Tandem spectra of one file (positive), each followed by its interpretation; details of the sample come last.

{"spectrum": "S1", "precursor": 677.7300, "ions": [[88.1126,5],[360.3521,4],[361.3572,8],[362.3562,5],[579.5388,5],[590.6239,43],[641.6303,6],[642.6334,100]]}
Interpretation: Reads as inorganic or metal-containing ion. Estimated probability 0.80. Observed at 9.4 min.

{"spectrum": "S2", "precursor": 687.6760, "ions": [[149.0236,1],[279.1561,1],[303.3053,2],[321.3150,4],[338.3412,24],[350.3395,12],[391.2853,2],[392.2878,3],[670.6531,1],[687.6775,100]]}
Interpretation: Best ion formula, uncertain: C45H87N2O2+. Estimated probability 0.42. Observed at 9.4 min.
Fragment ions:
- 303.3053 C22H39+
- 321.3150 C22H41O+
- 338.3412 C22H44NO+
- 350.3395 C23H44NO+
- 687.6775 C45H87N2O2+ precursor

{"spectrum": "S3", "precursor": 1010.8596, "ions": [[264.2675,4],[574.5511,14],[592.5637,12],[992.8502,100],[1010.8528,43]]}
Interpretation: Tentatively CCCCCCCCCCCC=CC(O)C(COC1OC(CO)C(O)C(O)C1OC(=O)CCCCCCCCCCCCCCC)NC(=O)C(O)CCCCCCCCCCCCCCCCCCCC or a related isomer (C60H115NO10, [M+H]+). Likely class: Sphingolipids. Estimated probability 0.53. Observed at 9.4 min.
Structure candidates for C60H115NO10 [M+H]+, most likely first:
- CCCCCCCCCCCCCC=CC(O)C(COC1OC(CO)C(O)C(O)C1OC(=O)CCCCCCCCCCCCCCC)NC(=O)C(O)CCCCCCCCCCCCCCCCCC 27%
- CCCCCCCCCCCC=CC(O)C(COC1OC(CO)C(O)C(O)C1OC(=O)CCCCCCCCCCCCCCC)NC(=O)C(O)CCCCCCCCCCCCCCCCCCCC 3%
- other 70%
Fragment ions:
- 264.2675 C18H34N+
- 592.5637 C38H74NO3+
- 992.8502 C60H114NO9+ (loss of H2O)
- 1010.8528 C60H116NO10+ precursor

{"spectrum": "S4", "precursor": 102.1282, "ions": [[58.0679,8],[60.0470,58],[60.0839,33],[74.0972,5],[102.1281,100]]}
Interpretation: Best ion formula, uncertain: C6H16N+. May be an in-source fragment. Observed at 9.5 min.

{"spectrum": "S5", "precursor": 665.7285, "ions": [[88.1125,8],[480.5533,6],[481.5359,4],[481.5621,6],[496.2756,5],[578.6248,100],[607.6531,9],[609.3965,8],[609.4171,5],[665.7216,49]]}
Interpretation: Tentative formulas, best first: C44H93N2O+ 0.21. Small ions: 88.1125 C5H14N+. Observed at 9.5 min.

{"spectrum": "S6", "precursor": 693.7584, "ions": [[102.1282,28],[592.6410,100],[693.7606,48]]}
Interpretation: Reads as inorganic or metal-containing ion. Estimated probability 0.80. Observed at 9.6 min.

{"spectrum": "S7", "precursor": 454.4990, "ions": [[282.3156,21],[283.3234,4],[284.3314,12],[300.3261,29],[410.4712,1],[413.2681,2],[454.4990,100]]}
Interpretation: Ion C30H64NO+, likely [M]+ of C30H64NO; structure open. Estimated probability 0.78. Observed at 9.6 min.
Fragment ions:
- 282.3156 C19H40N+
- 284.3314 C19H42N+
- 300.3261 C19H42NO+
- 410.4712 C28H60N+ (loss of C2H4O)
- 454.4990 C30H64NO+ precursor

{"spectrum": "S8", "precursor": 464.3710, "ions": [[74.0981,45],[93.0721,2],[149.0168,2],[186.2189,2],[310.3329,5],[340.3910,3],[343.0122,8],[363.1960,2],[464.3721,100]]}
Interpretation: Best ion formula, uncertain: C28H50NO4+. A better scan would help confirm this. Observed at 9.7 min.

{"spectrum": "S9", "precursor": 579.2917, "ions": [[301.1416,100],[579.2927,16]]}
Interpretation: Composition C32H44NaO8+; not identified further. A better scan would help confirm this. Estimated probability 0.93. Observed at 9.7 min.

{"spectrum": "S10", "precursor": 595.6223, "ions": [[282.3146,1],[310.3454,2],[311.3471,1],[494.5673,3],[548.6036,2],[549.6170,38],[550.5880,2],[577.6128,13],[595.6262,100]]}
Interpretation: Ion C39H80NO2+, likely [M+H]+ of C39H79NO2; structure open. Likely class: Carboxylic acids and derivatives. The selected precursor is its M+1 isotope peak. Estimated probability 0.83. Observed at 9.7 min.

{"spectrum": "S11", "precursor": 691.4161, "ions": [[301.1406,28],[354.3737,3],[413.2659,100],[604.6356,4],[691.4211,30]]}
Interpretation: Best ion formula, uncertain: C40H60NaO8+. A better scan would help confirm this. Estimated probability 0.62. Observed at 9.7 min.
Fragment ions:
- 301.1406 C16H22NaO4+
- 691.4211 C40H60NaO8+ precursor

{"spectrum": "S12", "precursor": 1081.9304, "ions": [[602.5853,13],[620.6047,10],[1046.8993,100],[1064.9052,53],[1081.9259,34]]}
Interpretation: Ion C64H125N2O10+, likely [M+NH4]+ of C64H121NO10; structure open. Estimated probability 0.97. Observed at 9.8 min.
Structure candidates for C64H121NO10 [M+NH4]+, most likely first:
- CCCCCCCCCCCCCC=CC(O)C(COC1OC(CO)C(O)C(O)C1O)NC(=O)CCCCCCCCCC=CCCCCCCCCCCCCCCOC(=O)CCCCCCCCCCCCC 9%
- CCCCCCC=CCCCCCCCCCC(=O)OC1C(OCC(NC(=O)C(O)CCCCCCCCCCCCCCCCCCCC)C(O)C=CCCCCCCCCCCCCC)OC(CO)C(O)C1O 5%
- CCCCCCCCC=CCCCCCCCC(=O)OCCCCCCCCCCCCCCCCCCCCCCCCCC(=O)NC(COC1OC(CO)C(O)C(O)C1O)C(O)C=CCCCCCCCCC 4%
- CCCCCCCCC=CCCCCCCCC(=O)OCCCCCCCCCCCCCCCCCCCCCC(=O)NC(COC1OC(CO)C(O)C(O)C1O)C(O)C=CCCCCCCCCCCCCC (in silico) 4%
- CCCCCCCCC=CCCCCCCCC(=O)OCCCCCCCCCCCCCCCCCCCCCCCC(=O)NC(COC1OC(CO)C(O)C(O)C1O)C(O)C=CCCCCCCCCCCC (in silico) 3%
- other 75%
Fragment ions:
- 602.5853 C40H76NO2+
- 1046.8993 C64H120NO9+ (loss of H2O + NH3)
- 1064.9052 C64H122NO10+ (loss of NH3)
- 1081.9259 C64H125N2O10+ precursor

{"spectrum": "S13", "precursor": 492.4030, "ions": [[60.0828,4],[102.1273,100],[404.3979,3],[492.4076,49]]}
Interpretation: Best ion formula, uncertain: C30H54NO4+. A better scan would help confirm this. Estimated probability 0.80. Observed at 9.8 min.

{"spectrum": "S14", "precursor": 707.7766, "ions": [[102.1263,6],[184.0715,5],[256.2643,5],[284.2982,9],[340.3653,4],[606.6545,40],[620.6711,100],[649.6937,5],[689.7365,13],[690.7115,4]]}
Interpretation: Tentative formulas, best first: C47H99N2O+ 0.30. Observed at 9.8 min.

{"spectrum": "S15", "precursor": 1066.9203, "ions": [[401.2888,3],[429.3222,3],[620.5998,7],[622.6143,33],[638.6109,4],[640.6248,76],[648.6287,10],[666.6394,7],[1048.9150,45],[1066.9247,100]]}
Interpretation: Tentatively CCCCCCCCCCCC=CC(O)C(COC1OC(CO)C(O)C(O)C1OC(=O)CCCCCCCCCCCCCCC)NC(=O)C(O)CCCCCCCCCCCCCCCCCCCCCCCC or a related isomer (C64H123NO10, [M+H]+). Estimated probability 0.52. Observed at 9.9 min.
Fragment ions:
- 401.2888 C22H41O6+
- 620.5998 C40H78NO3+
- 622.6143 C40H80NO3+
- 638.6109 C40H80NO4+
- 640.6248 C40H82NO4+
- 648.6287 C42H82NO3+
- 666.6394 C42H84NO4+
- 1048.9150 C64H122NO9+ (loss of H2O)
- 1066.9247 C64H124NO10+ precursor

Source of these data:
Organism or sample type: Mus musculus
Sample: strain: C57BL/6; treatment: high-fat diet; time: 24 weeks of age; material: dorsal root ganglia
Data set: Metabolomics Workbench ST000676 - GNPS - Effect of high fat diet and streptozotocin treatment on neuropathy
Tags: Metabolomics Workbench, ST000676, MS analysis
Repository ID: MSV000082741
